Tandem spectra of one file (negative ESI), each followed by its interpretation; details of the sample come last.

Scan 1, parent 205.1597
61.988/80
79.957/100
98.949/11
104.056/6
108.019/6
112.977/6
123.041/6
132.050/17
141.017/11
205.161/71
Ion formula probably C14H21O-. Possibly formed in the source. Much of the strong signal is not assigned to this ion. The spectrum may be mixed. tR 0.5 min.

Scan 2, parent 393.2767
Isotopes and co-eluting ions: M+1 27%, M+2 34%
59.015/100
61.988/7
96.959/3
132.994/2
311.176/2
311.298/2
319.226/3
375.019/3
Small ions: 59.015 C2H3O2-. Ranked ion formulas (unconfirmed): C21H42ClO4- (44% of fragment height). tR 0.5 min.

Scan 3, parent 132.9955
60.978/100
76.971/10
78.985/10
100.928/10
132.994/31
Likely inorganic or metal-containing ion. Confidence 0.65. tR 0.5 min.

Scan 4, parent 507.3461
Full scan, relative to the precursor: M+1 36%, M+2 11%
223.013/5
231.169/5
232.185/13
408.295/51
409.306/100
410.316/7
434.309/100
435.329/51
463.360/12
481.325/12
Losses from the precursor: CO2 to 463.360. Ranked ion formulas (unconfirmed): C25H51N2O6S- (75% of fragment height). tR 0.5 min.

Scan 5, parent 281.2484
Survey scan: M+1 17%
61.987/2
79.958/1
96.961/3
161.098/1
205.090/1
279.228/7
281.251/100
Ion formula C18H33O2-; adduct and structure open. Possibly formed in the source. tR 0.6 min.

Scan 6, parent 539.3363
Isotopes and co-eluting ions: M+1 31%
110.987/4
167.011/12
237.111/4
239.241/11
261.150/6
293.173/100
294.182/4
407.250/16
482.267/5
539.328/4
Ion formula probably C33H47O6-. Another ion of the same compound would help confirm this. Confidence 0.68. tR 0.6 min.

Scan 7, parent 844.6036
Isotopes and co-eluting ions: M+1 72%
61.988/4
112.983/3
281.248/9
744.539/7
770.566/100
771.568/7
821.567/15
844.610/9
Probably PC 36:2, C44H84NO8P, as [M+CH3COO]-. Confidence 0.86. tR 0.6 min.

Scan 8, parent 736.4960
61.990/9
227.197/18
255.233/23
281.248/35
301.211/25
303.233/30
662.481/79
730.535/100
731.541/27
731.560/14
Ion formula probably C39H72NNaO8P-. Class: Glycerophospholipids. Another ion of the same compound would help confirm this. Confidence 0.89. tR 0.6 min.

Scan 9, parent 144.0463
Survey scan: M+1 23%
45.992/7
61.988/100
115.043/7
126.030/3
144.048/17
Ion formula C9H6NO-; adduct and structure open. A better scan would help confirm this. Much of the strong signal is not assigned to this ion. tR 0.6 min.

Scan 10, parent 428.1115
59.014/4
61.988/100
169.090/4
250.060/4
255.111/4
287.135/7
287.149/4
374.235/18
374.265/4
Ranked ion formulas (unconfirmed): C19H23ClNO8- (71% of fragment height); C18H23NO9P- (75% of fragment height); C17H22N3O8S- (75% of fragment height). tR 0.6 min.

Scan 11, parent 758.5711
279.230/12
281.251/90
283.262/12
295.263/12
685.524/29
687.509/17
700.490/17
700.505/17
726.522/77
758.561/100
A weak lead: PE 37:1, C42H82NO8P, [M-H]-. Confidence 0.58. tR 0.6 min.

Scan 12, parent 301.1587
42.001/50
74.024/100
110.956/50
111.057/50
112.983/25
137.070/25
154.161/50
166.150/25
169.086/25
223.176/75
Small ions: 154.161 C10H20N-, 111.057 C5H7N2O-, 74.024 C2H4NO2-. tR 0.6 min.

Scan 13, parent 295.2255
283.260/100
Ion formula probably C18H31O3-. A better scan would help confirm this. Much of the strong signal is not assigned to this ion. tR 0.7 min.

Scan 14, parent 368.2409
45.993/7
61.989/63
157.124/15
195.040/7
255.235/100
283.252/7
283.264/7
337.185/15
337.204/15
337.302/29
Ranked ion formulas (unconfirmed): C20H34NO5- (64% of fragment height). tR 0.7 min.

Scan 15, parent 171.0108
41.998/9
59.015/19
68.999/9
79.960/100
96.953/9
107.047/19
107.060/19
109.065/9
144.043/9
Ion formula C7H7O3S-; adduct and structure open. A better scan would help confirm this. Much of the strong signal is not assigned to this ion. The spectrum may be mixed. tR 0.7 min.

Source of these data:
Organism: Homo sapiens
Acquired on: ABI Sciex 6600 TripleTOF
Material: Cultured cells
Genotype: wild type
Strain: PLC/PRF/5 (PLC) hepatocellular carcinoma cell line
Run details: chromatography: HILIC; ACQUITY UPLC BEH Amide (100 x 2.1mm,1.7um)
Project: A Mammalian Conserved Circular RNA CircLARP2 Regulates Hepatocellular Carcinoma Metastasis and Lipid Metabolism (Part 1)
